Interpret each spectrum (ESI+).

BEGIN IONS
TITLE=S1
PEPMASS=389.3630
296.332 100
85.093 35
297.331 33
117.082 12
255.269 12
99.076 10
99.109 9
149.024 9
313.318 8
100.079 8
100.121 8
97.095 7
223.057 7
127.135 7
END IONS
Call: Best ion formula, uncertain: C23H49O4+. A better scan would help confirm this. It comes off at 357 s.

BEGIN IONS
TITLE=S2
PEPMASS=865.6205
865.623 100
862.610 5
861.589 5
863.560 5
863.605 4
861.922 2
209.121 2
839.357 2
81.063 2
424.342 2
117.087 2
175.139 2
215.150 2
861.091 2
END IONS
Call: Best ion formula, uncertain: C44H90NaO14+. This ion alone may not settle the call. It comes off at 357 s.

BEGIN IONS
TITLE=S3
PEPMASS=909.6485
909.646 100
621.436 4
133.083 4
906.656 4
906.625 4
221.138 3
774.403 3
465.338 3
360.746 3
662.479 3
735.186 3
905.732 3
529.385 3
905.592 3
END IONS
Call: Best ion formula, uncertain: C46H94NaO15+. This ion alone may not settle the call. It comes off at 357 s.

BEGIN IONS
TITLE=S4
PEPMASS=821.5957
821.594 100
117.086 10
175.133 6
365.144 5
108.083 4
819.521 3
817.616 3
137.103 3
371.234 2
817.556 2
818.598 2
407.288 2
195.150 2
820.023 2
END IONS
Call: Best ion formula, uncertain: C42H86NaO13+. This ion alone may not settle the call. It comes off at 358 s.

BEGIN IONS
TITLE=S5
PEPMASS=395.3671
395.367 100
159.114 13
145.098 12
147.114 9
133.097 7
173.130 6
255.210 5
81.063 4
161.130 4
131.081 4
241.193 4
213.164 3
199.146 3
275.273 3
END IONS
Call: The ion is C29H47+. A better scan would help confirm this. It comes off at 359 s.

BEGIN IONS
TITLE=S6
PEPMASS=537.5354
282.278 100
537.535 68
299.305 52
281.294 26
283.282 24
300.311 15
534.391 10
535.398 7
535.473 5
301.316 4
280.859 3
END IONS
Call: Tentatively N-[2-(hexadecanoylamino)ethyl]hexadecanamide, CCCCCCCCCCCCCCCC(=O)NCCNC(=O)CCCCCCCCCCCCCCC or a related isomer (C34H68N2O2, [M+H]+). Likely class: Fatty Acyls. Confidence 0.65. It comes off at 361 s.
Chance of each structure for C34H68N2O2 [M+H]+: N-[2-(hexadecanoylamino)ethyl]hexadecanamide, CCCCCCCCCCCCCCCC(=O)NCCNC(=O)CCCCCCCCCCCCCCC 65% | other 35%

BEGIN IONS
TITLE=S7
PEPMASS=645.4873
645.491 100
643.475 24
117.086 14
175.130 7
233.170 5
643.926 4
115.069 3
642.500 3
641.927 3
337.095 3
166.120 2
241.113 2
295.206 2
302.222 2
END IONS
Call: Best ion formula, uncertain: C34H70NaO9+. This ion alone may not settle the call. It comes off at 363 s.

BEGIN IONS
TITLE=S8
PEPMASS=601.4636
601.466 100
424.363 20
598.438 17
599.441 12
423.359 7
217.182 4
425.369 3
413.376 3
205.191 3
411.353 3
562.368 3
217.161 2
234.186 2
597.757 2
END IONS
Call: The ion is C32H66NaO8+. This ion alone may not settle the call. It comes off at 363 s.

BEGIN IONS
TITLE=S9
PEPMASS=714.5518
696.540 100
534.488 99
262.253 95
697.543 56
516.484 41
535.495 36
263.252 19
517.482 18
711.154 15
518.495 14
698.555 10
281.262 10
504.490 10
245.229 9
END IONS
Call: Neutral losses: H2O to 696.540, C6H12O6 to 534.488. Tentatively the lipid HexCer 34:2;O3 (C40H75NO9, [M+H]+). Confidence 0.59. It comes off at 363 s.

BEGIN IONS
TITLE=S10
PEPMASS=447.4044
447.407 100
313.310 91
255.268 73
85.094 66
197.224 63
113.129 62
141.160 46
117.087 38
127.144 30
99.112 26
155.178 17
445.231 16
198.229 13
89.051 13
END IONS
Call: C26H55O5+; most likely C26H54O5 as [M+H]+. No structure assigned. It comes off at 366 s.

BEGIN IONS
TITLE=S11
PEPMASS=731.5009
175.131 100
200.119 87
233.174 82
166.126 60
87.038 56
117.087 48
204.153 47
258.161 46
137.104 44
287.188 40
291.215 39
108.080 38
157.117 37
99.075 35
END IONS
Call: Best ion formula, uncertain: C41H73NaO7P+. This ion alone may not settle the call. It comes off at 367 s.

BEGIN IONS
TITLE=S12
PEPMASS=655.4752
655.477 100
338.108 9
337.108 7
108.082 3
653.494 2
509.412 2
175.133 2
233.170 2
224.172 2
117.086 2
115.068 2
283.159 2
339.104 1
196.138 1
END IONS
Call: Neutral losses: C6H10O4 to 509.412. Fragments with one fitting formula: 108.082 C7H10N+. No formula scored well. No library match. It comes off at 369 s.

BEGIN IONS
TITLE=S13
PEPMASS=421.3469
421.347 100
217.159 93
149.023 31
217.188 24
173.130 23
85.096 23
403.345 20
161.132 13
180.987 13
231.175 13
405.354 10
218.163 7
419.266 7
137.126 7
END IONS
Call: Best ion formula, uncertain: C30H45O+. A better scan would help confirm this. It comes off at 371 s.

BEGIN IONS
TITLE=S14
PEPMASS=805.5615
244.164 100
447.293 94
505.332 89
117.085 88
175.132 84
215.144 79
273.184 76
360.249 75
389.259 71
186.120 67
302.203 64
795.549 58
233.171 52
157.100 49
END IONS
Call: Best ion formula, uncertain: C46H79NO8P+. What was isolated is the M+1 isotope of that ion. Confidence 0.66. It comes off at 372 s.

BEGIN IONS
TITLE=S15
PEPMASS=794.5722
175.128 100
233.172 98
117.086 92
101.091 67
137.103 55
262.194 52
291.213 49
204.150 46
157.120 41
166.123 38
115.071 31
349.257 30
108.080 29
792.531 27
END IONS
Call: Best ion formula, uncertain: C43H82NNaO8P+. This ion alone may not settle the call. It comes off at 373 s.

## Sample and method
Species: Homo sapiens
Instrument: maXis
Study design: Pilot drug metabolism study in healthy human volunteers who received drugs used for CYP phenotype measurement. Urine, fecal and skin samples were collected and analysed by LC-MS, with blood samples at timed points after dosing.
Material: skin
Clinical group: healthy
Dataset: DrugMetabolism
